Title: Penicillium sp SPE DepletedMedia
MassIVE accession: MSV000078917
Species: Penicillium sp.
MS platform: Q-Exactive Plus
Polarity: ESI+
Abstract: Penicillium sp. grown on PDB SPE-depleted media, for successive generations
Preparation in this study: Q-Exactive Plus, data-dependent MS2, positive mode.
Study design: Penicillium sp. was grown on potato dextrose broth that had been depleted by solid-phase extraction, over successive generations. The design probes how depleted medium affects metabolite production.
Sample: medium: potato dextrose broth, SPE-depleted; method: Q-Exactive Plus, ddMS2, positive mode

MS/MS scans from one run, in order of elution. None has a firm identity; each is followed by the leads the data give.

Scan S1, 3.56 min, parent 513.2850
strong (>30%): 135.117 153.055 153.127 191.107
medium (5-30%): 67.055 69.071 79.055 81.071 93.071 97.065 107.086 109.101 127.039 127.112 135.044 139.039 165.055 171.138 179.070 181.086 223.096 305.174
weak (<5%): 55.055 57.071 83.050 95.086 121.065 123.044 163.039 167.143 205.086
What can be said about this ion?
Fragments with one fitting formula: 171.138 C10H19O2+, 153.127 C10H17O+, 135.117 C10H15+, 127.112 C8H15O+, 127.039 C6H7O3+, 109.101 C8H13+, 107.086 C8H11+, 97.065 C6H9O+, 93.071 C7H9+, 81.071 C6H9+, 79.055 C6H7+, 69.071 C5H9+.

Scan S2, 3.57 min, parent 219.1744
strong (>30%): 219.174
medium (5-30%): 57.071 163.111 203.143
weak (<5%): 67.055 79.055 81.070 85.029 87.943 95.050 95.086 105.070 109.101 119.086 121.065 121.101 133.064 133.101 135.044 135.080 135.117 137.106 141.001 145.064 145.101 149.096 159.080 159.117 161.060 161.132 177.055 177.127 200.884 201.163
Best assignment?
Fragments with one fitting formula: 145.101 C11H13+, 135.117 C10H15+, 121.101 C9H13+, 119.086 C9H11+, 95.050 C6H7O+.

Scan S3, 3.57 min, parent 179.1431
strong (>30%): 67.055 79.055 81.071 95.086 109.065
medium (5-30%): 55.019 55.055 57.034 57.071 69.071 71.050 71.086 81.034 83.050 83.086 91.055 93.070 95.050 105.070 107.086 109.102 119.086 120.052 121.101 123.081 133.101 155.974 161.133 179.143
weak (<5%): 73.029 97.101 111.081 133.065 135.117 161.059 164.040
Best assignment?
Fragments with one fitting formula: 123.081 C8H11O+, 121.101 C9H13+, 119.086 C9H11+, 109.102 C8H13+, 109.065 C7H9O+, 107.086 C8H11+, 105.070 C8H9+, 95.086 C7H11+, 95.050 C6H7O+, 93.070 C7H9+, 91.055 C7H7+, 83.086 C6H11+, 83.050 C5H7O+, 81.071 C6H9+, 81.034 C5H5O+, 79.055 C6H7+, 71.086 C5H11+, 71.050 C4H7O+, 57.071 C4H9+.

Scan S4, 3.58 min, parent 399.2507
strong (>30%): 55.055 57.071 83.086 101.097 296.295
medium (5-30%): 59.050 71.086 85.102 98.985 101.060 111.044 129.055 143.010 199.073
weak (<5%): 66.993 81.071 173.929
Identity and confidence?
Fragments with one fitting formula: 111.044 C6H7O2+, 101.097 C6H13O+, 101.060 C5H9O2+, 85.102 C6H13+, 83.086 C6H11+.

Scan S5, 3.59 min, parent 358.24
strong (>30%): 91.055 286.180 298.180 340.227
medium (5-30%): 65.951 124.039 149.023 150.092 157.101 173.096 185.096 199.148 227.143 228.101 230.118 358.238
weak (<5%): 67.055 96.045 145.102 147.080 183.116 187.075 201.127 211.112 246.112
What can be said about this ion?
Fragments with one fitting formula: 157.101 C12H13+, 150.092 C9H12NO+, 91.055 C7H7+.

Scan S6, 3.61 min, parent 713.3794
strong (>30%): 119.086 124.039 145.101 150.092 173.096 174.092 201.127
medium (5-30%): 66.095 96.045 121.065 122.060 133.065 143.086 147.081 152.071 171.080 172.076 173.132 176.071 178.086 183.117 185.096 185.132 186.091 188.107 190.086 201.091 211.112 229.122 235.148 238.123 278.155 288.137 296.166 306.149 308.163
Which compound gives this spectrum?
Fragments with one fitting formula: 174.092 C11H12NO+, 152.071 C8H10NO2+, 150.092 C9H12NO+, 147.081 C10H11O+, 143.086 C11H11+, 133.065 C9H9O+, 122.060 C7H8NO+, 121.065 C8H9O+, 119.086 C9H11+, 96.045 C5H6NO+.

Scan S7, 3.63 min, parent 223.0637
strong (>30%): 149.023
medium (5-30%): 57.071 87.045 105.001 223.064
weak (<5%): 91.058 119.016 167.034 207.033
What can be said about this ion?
Reads as calcium adduct ion (CaC10H15O3+). Confidence 0.57.

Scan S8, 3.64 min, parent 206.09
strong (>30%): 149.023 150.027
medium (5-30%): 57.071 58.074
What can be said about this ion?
Unassigned.

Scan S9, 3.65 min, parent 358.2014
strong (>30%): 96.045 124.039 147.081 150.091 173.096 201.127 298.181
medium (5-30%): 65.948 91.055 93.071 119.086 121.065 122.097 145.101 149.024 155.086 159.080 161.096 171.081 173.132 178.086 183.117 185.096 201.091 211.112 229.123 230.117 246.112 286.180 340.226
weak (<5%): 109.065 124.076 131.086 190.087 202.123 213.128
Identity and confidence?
Fragments with one fitting formula: 171.081 C12H11O+, 155.086 C12H11+, 147.081 C10H11O+, 124.039 C6H6NO2+, 122.097 C8H12N+, 121.065 C8H9O+, 119.086 C9H11+, 96.045 C5H6NO+, 93.071 C7H9+, 91.055 C7H7+.

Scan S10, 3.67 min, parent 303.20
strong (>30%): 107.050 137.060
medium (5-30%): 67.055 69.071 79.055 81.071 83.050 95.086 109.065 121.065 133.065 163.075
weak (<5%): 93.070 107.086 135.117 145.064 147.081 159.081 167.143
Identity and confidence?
Fragments with one fitting formula: 95.086 C7H11+, 81.071 C6H9+, 79.055 C6H7+, 69.071 C5H9+.

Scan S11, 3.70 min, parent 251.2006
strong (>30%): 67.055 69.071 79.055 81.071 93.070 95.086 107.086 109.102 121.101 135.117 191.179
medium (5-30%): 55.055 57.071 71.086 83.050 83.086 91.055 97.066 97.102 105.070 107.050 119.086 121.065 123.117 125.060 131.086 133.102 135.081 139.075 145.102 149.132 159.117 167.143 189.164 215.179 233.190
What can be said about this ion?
Fragments with one fitting formula: 167.143 C11H19O+, 135.117 C10H15+, 135.081 C9H11O+, 133.102 C10H13+, 125.060 C7H9O2+, 123.117 C9H15+, 121.101 C9H13+, 121.065 C8H9O+, 119.086 C9H11+, 109.102 C8H13+, 107.086 C8H11+, 107.050 C7H7O+, 105.070 C8H9+, 97.102 C7H13+, 97.066 C6H9O+, 95.086 C7H11+, 93.070 C7H9+, 91.055 C7H7+, 83.086 C6H11+, 83.050 C5H7O+, 81.071 C6H9+, 79.055 C6H7+, 71.086 C5H11+.

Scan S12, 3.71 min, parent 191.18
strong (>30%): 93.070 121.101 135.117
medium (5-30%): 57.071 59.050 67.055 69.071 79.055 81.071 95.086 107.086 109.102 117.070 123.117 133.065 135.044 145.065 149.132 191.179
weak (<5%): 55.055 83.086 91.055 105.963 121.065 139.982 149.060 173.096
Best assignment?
Fragments with one fitting formula: 135.117 C10H15+, 123.117 C9H15+, 121.101 C9H13+, 109.102 C8H13+, 107.086 C8H11+, 95.086 C7H11+, 93.070 C7H9+, 81.071 C6H9+, 79.055 C6H7+.

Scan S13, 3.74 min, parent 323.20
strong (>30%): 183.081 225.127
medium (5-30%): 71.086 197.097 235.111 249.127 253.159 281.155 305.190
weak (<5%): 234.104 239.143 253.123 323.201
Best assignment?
Fragments with one fitting formula: 71.086 C5H11+.

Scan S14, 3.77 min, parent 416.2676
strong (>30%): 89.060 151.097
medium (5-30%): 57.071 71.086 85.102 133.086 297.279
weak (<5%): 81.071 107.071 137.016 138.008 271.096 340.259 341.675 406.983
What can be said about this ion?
Fragments with one fitting formula: 151.097 C6H15O4+, 133.086 C6H13O3+, 89.060 C4H9O2+, 85.102 C6H13+.

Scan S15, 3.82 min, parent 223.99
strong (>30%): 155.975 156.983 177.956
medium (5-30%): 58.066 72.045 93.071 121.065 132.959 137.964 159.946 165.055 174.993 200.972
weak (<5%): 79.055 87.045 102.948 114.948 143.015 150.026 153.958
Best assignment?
Likely inorganic or metal-containing ion. Confidence 0.80.
